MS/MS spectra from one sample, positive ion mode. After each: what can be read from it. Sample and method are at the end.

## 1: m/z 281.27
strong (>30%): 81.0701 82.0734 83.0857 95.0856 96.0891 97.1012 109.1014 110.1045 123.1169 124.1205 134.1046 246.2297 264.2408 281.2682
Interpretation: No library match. No formula scored well. Low-mass fragments fit 81.0701 C6H9+. Observed at 11.2 min.

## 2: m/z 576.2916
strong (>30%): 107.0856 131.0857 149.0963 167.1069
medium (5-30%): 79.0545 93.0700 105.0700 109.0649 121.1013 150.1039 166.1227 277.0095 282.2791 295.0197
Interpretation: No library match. No formula scored well. Low-mass fragments fit 166.1227 C10H16NO+, 149.0963 C10H13O+, 131.0857 C10H11+, 121.1013 C9H13+, 109.0649 C7H9O+, 107.0856 C8H11+, 105.0700 C8H9+, 93.0700 C7H9+, 79.0545 C6H7+. Observed at 12.0 min.

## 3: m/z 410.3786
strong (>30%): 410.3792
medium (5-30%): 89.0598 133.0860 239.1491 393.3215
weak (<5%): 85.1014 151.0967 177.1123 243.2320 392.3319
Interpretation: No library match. No formula scored well. Low-mass fragments fit 133.0860 C6H13O3+, 89.0598 C4H9O2+, 85.1014 C6H13+. Observed at 10.6 min.

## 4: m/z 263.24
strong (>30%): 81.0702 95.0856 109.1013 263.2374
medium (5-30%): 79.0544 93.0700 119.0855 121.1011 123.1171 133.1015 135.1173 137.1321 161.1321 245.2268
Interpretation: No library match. No formula scored well. Observed at 11.2 min.

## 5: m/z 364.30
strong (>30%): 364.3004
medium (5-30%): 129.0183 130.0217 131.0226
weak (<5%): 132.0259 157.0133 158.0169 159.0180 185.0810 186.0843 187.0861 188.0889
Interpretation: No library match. No formula scored well. Low-mass fragments fit 157.0133 C6H5O5+, 129.0183 C5H5O4+. Observed at 10.5 min.

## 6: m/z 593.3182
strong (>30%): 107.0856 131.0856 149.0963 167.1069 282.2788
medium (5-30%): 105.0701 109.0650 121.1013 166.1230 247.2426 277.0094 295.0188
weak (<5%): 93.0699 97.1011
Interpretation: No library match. No formula scored well. Low-mass fragments fit 166.1230 C10H16NO+, 149.0963 C10H13O+, 131.0856 C10H11+, 121.1013 C9H13+, 109.0650 C7H9O+, 107.0856 C8H11+, 105.0701 C8H9+. Observed at 11.8 min.

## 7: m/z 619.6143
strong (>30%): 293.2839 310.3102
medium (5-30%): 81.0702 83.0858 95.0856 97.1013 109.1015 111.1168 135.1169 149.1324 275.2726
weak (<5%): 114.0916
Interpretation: The ion at 310.3102 would be the monomer if this is a proton-bound dimer. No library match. No formula scored well. Low-mass fragments fit 149.1324 C11H17+, 135.1169 C10H15+, 111.1168 C8H15+, 109.1015 C8H13+, 97.1013 C7H13+, 95.0856 C7H11+, 83.0858 C6H11+, 81.0702 C6H9+. Observed at 11.7 min.

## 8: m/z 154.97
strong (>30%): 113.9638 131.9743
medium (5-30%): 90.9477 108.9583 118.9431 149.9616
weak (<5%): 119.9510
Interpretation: Reads as inorganic or metal-containing ion. Observed at 13.2 min.

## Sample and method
Source given for the study: environmental samples
Mass spectrometer: Q Exactive
Extract: solid-phase extraction (PPL)
Setting: coral reef, Moorea
Material: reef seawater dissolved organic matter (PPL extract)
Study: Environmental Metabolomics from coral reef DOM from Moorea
